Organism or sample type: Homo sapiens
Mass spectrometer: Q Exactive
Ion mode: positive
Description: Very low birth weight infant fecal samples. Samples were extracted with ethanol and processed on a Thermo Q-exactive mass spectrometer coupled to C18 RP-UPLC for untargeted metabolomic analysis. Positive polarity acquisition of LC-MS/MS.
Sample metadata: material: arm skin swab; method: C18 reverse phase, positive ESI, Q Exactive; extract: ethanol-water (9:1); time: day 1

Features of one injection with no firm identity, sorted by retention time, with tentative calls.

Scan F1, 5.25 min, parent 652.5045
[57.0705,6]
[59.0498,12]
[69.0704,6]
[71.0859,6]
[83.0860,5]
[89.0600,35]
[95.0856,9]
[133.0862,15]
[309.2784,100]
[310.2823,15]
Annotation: Tentatively CCCCCCCCC=CCCCCCCCC(=O)OCCOCCOCCOCCOCCOCCOCCOCCO or a related isomer (C34H66O10, [M+NH4]+). Class: Fatty Acyls. Estimated probability 0.57.
Candidates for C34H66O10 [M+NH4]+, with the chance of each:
  CCCCCCCCC=CCCCCCCCC(=O)OCCOCCOCCOCCOCCOCCOCCOCCO: 0.57
  not listed: 0.43
Peak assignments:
  57.0705 C4H9+
  59.0498 C3H7O+
  69.0704 C5H9+
  71.0859 C5H11+
  83.0860 C6H11+
  95.0856 C7H11+
  309.2784 C20H37O2+

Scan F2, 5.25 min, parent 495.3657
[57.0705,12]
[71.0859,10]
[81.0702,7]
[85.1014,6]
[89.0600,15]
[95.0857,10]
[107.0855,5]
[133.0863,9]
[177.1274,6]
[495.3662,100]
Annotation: Ion formula probably C27H52NaO6+.
Peak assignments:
  57.0705 C4H9+
  71.0859 C5H11+
  81.0702 C6H9+
  85.1014 C6H13+
  95.0857 C7H11+
  107.0855 C8H11+
  177.1274 C12H17O+
  495.3662 C27H52NaO6+ precursor

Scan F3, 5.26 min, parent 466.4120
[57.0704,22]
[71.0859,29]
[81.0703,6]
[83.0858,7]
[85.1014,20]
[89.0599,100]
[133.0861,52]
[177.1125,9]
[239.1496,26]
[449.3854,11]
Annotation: Tentatively CCCCCCCCCCCCCCCOCCOCCOCCOCCOCCO or a related isomer (C25H52O6, [M+NH4]+). Class: Organooxygen compounds. Estimated probability 0.54.
Candidates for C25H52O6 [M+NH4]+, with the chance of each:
  CCCCCCCCCCCCCCCOCCOCCOCCOCCOCCO: 0.54
  not listed: 0.46
Peak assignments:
  57.0704 C4H9+
  71.0859 C5H11+
  81.0703 C6H9+
  83.0858 C6H11+
  85.1014 C6H13+
  239.1496 C10H23O6+
  449.3854 C25H53O6+ (loss of NH3)

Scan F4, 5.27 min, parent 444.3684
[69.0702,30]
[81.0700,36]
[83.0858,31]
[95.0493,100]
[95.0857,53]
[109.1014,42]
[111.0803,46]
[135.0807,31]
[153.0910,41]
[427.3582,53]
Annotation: Low-mass fragments fit 135.0807 C9H11O+, 109.1014 C8H13+, 95.0857 C7H11+, 83.0858 C6H11+, 81.0700 C6H9+, 69.0702 C5H9+.

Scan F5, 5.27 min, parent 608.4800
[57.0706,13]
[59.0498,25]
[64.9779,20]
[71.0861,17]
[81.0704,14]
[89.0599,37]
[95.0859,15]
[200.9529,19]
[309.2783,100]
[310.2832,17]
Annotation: Low-mass fragments fit 95.0859 C7H11+, 89.0599 C4H9O2+, 81.0704 C6H9+, 71.0861 C5H11+, 59.0498 C3H7O+, 57.0706 C4H9+. Often a marker: 89.0599 (polyethylene glycol unit); isomers are possible. Tentative formulas, best first: C36H67NO4P+ 0.13.

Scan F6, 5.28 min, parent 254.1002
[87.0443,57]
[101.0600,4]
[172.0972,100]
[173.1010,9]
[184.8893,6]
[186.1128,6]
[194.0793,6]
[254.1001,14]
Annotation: Tentatively 2-[acetyl(2-acetyloxyethyl)amino]ethyl acetate, CC(=O)OCCN(CCOC(C)=O)C(C)=O (C10H17NO5, [M+Na]+). Class: Carboxylic acids and derivatives. Estimated probability 0.65.
Candidates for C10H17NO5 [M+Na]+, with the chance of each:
  2-[acetyl(2-acetyloxyethyl)amino]ethyl acetate, CC(=O)OCCN(CCOC(C)=O)C(C)=O: 0.65
  not listed: 0.35
Peak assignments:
  87.0443 C4H7O2+
  101.0600 C5H9O2+
  172.0972 C8H14NO3+ (loss of C2H3NaO2)
  186.1128 C9H16NO3+ (loss of CHNaO2)
  194.0793 C8H13NNaO3+ (loss of C2H4O2)
  254.1001 C10H17NNaO5+ precursor

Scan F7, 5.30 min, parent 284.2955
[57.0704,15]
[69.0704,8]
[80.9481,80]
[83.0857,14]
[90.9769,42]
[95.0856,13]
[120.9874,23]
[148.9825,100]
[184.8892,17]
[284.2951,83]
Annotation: Ion formula probably C18H38NO+. Some main peaks are unassigned, so the spectrum may be mixed.

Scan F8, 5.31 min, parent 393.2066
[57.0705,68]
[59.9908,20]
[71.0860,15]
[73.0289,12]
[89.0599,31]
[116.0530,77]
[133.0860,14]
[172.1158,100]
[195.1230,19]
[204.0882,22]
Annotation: Ion C18H37N2OS3+, likely [M+H]+ of C18H36N2OS3; structure open. This scan alone may not settle the call. Estimated probability 0.82.
Candidates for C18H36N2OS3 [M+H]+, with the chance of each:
  CCCCN(CCCC)C(=O)SSC(=S)N(CCCC)CCCC (in silico): 0.13
  not listed: 0.87
Peak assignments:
  57.0705 C4H9+
  59.9908 CH2NS+
  71.0860 C5H11+
  116.0530 C5H10NS+
  172.1158 C9H18NS+
  204.0882 C9H18NS2+

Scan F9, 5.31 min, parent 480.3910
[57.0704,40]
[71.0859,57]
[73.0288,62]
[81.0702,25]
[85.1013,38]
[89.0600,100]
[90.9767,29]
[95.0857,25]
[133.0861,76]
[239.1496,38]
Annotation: Ion formula probably C25H54NO7+. Estimated probability 0.68.
Peak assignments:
  57.0704 C4H9+
  71.0859 C5H11+
  73.0288 C3H5O2+
  81.0702 C6H9+
  85.1013 C6H13+
  95.0857 C7H11+
  239.1496 C10H23O6+

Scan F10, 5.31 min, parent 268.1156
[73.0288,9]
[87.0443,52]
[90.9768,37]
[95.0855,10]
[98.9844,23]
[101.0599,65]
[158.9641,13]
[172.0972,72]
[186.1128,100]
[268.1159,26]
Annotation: Ion C11H19NNaO5+, likely [M+Na]+ of C11H19NO5; structure open. Class: Carboxylic acids and derivatives. Another ion of the same compound would help confirm this. Estimated probability 0.77.
Peak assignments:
  73.0288 C3H5O2+
  87.0443 C4H7O2+
  95.0855 C7H11+
  101.0599 C5H9O2+
  172.0972 C8H14NO3+ (loss of C3H5NaO2)
  186.1128 C9H16NO3+ (loss of C2H3NaO2)
  268.1159 C11H19NNaO5+ precursor

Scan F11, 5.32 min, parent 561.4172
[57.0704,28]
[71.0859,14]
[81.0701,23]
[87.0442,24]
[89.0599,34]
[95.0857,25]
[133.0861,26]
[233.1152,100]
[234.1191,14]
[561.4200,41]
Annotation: Low-mass fragments fit 133.0861 C6H13O3+, 95.0857 C7H11+, 89.0599 C4H9O2+, 87.0442 C4H7O2+, 81.0701 C6H9+, 71.0859 C5H11+, 57.0704 C4H9+. Often a marker: 133.0861 (polyethylene glycol unit), 89.0599 (polyethylene glycol unit); isomers are possible.

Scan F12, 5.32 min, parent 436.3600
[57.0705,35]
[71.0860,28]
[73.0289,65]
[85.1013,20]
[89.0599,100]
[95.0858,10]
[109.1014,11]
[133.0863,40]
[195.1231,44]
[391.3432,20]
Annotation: Low-mass fragments fit 133.0863 C6H13O3+, 109.1014 C8H13+, 95.0858 C7H11+, 89.0599 C4H9O2+, 85.1013 C6H13+, 73.0289 C3H5O2+, 71.0860 C5H11+, 57.0705 C4H9+. Often a marker: 133.0863 (polyethylene glycol unit), 89.0599 (polyethylene glycol unit); isomers are possible.

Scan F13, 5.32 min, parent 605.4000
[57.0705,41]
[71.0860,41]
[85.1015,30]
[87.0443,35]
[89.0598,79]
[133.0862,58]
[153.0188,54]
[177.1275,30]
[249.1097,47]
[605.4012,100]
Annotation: Ion formula probably C33H58NaO8+. Estimated probability 0.76.
Peak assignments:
  57.0705 C4H9+
  71.0860 C5H11+
  85.1015 C6H13+
  87.0443 C4H7O2+
  153.0188 C7H5O4+
  177.1275 C12H17O+
  249.1097 C12H18NaO4+
  605.4012 C33H58NaO8+ precursor

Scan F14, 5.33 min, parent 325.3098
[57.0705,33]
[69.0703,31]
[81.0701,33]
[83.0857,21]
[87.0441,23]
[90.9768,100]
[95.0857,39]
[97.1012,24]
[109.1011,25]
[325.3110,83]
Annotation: Ion formula C21H41O2+; adduct and structure open. Class: Fatty Acyls. Estimated probability 1.00.
Peak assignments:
  57.0705 C4H9+
  69.0703 C5H9+
  81.0701 C6H9+
  83.0857 C6H11+
  87.0441 C4H7O2+
  95.0857 C7H11+
  97.1012 C7H13+
  109.1011 C8H13+
  325.3110 C21H41O2+ precursor

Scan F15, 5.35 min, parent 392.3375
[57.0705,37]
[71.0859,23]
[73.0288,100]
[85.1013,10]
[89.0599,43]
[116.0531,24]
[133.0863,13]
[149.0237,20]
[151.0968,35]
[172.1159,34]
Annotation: Ion C21H46NO5+, likely [M+NH4]+ of C21H42O5; structure open. Estimated probability 0.76.
Candidates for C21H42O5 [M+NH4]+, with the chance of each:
  CCCCCCCCCCCCCCOCCOCCOCCOC=O (in silico): 0.17
  not listed: 0.83
Peak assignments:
  57.0705 C4H9+
  71.0859 C5H11+
  73.0288 C3H5O2+
  85.1013 C6H13+
  151.0968 C6H15O4+

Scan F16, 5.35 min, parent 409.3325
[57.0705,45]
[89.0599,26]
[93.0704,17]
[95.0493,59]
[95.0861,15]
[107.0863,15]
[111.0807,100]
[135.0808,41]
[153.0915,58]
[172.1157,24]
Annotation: Ion C25H45O4+, likely [M+H]+ of C25H44O4; structure open. Estimated probability 0.76.
Peak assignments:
  57.0705 C4H9+
  93.0704 C7H9+
  95.0493 C6H7O+
  95.0861 C7H11+
  107.0863 C8H11+
  111.0807 C7H11O+
  135.0808 C9H11O+
  153.0915 C9H13O2+

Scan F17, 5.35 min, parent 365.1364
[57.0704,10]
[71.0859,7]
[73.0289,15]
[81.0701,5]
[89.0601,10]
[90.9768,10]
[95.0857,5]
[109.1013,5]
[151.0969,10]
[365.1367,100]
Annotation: Ion formula probably C20H22NaO5+. Another ion of the same compound would help confirm this. Estimated probability 0.57.
Peak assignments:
  57.0704 C4H9+
  71.0859 C5H11+
  73.0289 C3H5O2+
  81.0701 C6H9+
  95.0857 C7H11+
  109.1013 C8H13+
  151.0969 C6H15O4+
  365.1367 C20H22NaO5+ precursor

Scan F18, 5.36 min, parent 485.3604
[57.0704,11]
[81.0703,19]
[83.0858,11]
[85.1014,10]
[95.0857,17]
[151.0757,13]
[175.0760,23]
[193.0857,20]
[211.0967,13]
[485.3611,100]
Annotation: Ion formula probably C31H49O4+. This scan alone may not settle the call. Estimated probability 0.71.
Peak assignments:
  57.0704 C4H9+
  81.0703 C6H9+
  83.0858 C6H11+
  85.1014 C6H13+
  95.0857 C7H11+
  151.0757 C9H11O2+
  175.0760 C11H11O2+
  193.0857 C11H13O3+
  211.0967 C11H15O4+
  485.3611 C31H49O4+ precursor

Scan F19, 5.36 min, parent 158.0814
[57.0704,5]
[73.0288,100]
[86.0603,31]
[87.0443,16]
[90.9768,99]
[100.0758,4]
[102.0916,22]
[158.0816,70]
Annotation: Ion formula probably C7H12NO3+. Estimated probability 0.81.
Peak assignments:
  57.0704 C4H9+
  73.0288 C3H5O2+ (loss of C4H7NO)
  86.0603 C4H8NO+ (loss of C3H4O2)
  87.0443 C4H7O2+ (loss of C3H5NO)
  100.0758 C5H10NO+ (loss of C2H2O2)
  102.0916 C5H12NO+ (loss of C2O2)
  158.0816 C7H12NO3+ precursor

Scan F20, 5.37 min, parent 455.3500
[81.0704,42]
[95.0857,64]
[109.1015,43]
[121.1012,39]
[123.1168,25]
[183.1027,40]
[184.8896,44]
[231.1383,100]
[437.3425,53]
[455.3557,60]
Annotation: Tentative formulas, best first: C30H47O3+ 0.72. Under C30H47O3+: fragments: 437.3425 C30H45O2+, 231.1383 C15H19O2+, 183.1027 C10H15O3+, 123.1168 C9H15+, 109.1015 C8H13+, 95.0857 C7H11+, 81.0704 C6H9+. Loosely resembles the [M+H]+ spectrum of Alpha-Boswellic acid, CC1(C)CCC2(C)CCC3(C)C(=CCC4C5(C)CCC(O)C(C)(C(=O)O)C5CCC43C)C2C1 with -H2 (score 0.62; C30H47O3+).

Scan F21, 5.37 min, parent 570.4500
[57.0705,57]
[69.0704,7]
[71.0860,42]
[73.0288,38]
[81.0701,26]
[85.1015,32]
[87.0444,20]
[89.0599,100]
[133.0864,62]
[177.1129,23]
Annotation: Low-mass fragments fit 133.0864 C6H13O3+, 89.0599 C4H9O2+, 87.0444 C4H7O2+, 85.1015 C6H13+, 81.0701 C6H9+, 73.0288 C3H5O2+, 71.0860 C5H11+, 69.0704 C5H9+, 57.0705 C4H9+. Often a marker: 133.0864 (polyethylene glycol unit), 89.0599 (polyethylene glycol unit); isomers are possible.

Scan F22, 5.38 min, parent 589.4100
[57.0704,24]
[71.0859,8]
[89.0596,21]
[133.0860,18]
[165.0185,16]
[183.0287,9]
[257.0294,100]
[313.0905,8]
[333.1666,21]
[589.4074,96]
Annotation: Ion formula probably C33H58NaO7+. This scan alone may not settle the call. Estimated probability 0.67.
Peak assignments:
  57.0704 C4H9+
  71.0859 C5H11+
  165.0185 C8H5O4+
  183.0287 C8H7O5+
  333.1666 C17H26NaO5+
  589.4074 C33H58NaO7+ precursor

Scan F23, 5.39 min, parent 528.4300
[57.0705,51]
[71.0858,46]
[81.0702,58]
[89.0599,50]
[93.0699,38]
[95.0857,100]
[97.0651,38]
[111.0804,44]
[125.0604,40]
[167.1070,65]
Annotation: Ion formula probably C30H58NO6+. Estimated probability 0.75.
Peak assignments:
  57.0705 C4H9+
  71.0858 C5H11+
  81.0702 C6H9+
  93.0699 C7H9+
  95.0857 C7H11+
  97.0651 C6H9O+
  111.0804 C7H11O+
  125.0604 C7H9O2+
  167.1070 C10H15O2+

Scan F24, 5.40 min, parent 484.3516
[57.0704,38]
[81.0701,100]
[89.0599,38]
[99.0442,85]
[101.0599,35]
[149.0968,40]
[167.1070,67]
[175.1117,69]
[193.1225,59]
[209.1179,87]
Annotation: Low-mass fragments fit 149.0968 C10H13O+, 101.0599 C5H9O2+, 89.0599 C4H9O2+, 81.0701 C6H9+, 57.0704 C4H9+. Often a marker: 89.0599 (polyethylene glycol unit); isomers are possible.

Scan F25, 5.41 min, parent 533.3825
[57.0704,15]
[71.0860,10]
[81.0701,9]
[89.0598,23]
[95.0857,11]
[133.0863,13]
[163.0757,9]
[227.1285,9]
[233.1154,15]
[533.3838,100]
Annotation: Ion C30H54NaO6+, likely [M+Na]+ of C30H54O6; structure open. This scan alone may not settle the call. Estimated probability 0.87.
Peak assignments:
  57.0704 C4H9+
  71.0860 C5H11+
  81.0701 C6H9+
  95.0857 C7H11+
  163.0757 C10H11O2+
  227.1285 C12H19O4+
  233.1154 C12H18NaO3+
  533.3838 C30H54NaO6+ precursor

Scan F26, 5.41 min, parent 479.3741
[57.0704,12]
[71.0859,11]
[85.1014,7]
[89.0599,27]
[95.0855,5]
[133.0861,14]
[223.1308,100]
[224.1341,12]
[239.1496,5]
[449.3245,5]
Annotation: Ion formula probably C27H52NaO5+. Estimated probability 0.78.
Peak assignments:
  57.0704 C4H9+
  71.0859 C5H11+
  85.1014 C6H13+
  95.0855 C7H11+
  223.1308 C11H20NaO3+
  449.3245 C25H46NaO5+ (loss of C2H6)

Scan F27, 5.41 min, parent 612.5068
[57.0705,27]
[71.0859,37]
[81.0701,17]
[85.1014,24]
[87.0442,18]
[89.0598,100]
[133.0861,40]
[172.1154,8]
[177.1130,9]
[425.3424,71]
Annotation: Ion C32H70NO9+, likely [M+NH4]+ of C32H66O9; structure open. Estimated probability 0.81.
Candidates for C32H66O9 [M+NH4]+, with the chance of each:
  CCCCCCCCCCCCCCCCOCCOCCOCCOCCOCCOCCOCCOCCO: 0.47
  not listed: 0.53
Peak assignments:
  57.0705 C4H9+
  71.0859 C5H11+
  81.0701 C6H9+
  85.1014 C6H13+
  87.0442 C4H7O2+

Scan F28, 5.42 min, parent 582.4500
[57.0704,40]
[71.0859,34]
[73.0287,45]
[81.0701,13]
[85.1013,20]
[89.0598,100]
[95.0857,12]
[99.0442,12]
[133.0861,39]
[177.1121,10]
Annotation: Ion formula probably C30H65NO7P+. Another ion of the same compound would help confirm this. Estimated probability 0.53.
Peak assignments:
  57.0704 C4H9+
  71.0859 C5H11+
  73.0287 C3H5O2+
  81.0701 C6H9+
  85.1013 C6H13+
  95.0857 C7H11+
  99.0442 C5H7O2+

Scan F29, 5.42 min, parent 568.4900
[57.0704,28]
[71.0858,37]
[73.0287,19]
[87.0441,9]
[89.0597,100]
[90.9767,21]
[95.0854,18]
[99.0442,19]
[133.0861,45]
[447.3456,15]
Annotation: Low-mass fragments fit 133.0861 C6H13O3+, 95.0854 C7H11+, 89.0597 C4H9O2+, 87.0441 C4H7O2+, 73.0287 C3H5O2+, 71.0858 C5H11+, 57.0704 C4H9+. Often a marker: 133.0861 (polyethylene glycol unit), 89.0597 (polyethylene glycol unit); isomers are possible.

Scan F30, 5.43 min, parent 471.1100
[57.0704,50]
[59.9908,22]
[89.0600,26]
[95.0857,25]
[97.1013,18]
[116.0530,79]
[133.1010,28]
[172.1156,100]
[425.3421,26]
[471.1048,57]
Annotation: Low-mass fragments fit 133.1010 C10H13+, 97.1013 C7H13+, 95.0857 C7H11+, 89.0600 C4H9O2+, 57.0704 C4H9+. Often a marker: 89.0600 (polyethylene glycol unit); isomers are possible. Tentative formulas, best first: C16H27N2O10S2+ 0.14.

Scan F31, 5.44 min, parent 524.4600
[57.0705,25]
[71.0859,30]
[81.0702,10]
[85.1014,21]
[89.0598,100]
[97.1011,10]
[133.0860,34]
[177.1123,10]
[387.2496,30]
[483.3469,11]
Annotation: Low-mass fragments fit 97.1011 C7H13+, 89.0598 C4H9O2+, 85.1014 C6H13+, 81.0702 C6H9+, 71.0859 C5H11+, 57.0705 C4H9+. Often a marker: 89.0598 (polyethylene glycol unit); isomers are possible.

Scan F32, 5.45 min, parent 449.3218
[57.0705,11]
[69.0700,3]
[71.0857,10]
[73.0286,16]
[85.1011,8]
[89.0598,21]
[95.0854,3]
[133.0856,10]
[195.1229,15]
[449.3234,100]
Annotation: Ion formula probably C25H46NaO5+. This scan alone may not settle the call. Estimated probability 0.50.
Peak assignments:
  57.0705 C4H9+
  69.0700 C5H9+
  71.0857 C5H11+
  73.0286 C3H5O2+
  85.1011 C6H13+
  95.0854 C7H11+
  195.1229 C8H19O5+
  449.3234 C25H46NaO5+ precursor

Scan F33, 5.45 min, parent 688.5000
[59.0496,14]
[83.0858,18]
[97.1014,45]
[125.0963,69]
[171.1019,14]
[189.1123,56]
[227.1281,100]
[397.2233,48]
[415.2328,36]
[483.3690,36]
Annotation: Ion formula probably C37H70NO10+.
Peak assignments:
  59.0496 C3H7O+
  83.0858 C6H11+
  97.1014 C7H13+
  171.1019 C9H15O3+
  189.1123 C9H17O4+
  227.1281 C12H19O4+
  415.2328 C21H35O8+
  483.3690 C28H51O6+

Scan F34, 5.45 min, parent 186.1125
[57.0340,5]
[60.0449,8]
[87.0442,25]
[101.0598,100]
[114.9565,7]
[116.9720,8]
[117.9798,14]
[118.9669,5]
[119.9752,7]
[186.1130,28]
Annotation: Ion formula probably C9H16NO3+. Estimated probability 0.63.
Peak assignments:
  57.0340 C3H5O+
  60.0449 C2H6NO+
  87.0442 C4H7O2+ (loss of C5H9NO)
  101.0598 C5H9O2+ (loss of C4H7NO)
  186.1130 C9H16NO3+ precursor
